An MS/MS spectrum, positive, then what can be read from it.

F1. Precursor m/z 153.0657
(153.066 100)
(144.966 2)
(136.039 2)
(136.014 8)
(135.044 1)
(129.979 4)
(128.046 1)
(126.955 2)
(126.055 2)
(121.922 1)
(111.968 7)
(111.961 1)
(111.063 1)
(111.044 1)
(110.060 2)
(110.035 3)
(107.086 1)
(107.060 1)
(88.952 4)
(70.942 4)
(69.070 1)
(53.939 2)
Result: C7H9N2O2+; most likely C7H8N2O2 as [M+H]+. No structure assigned. Retention time: 7.0 min.

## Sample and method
Source: Homo sapiens
Preparation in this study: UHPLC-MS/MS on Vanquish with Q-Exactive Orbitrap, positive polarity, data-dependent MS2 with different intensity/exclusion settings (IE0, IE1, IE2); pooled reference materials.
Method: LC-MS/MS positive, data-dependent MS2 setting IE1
Material: plasma
Data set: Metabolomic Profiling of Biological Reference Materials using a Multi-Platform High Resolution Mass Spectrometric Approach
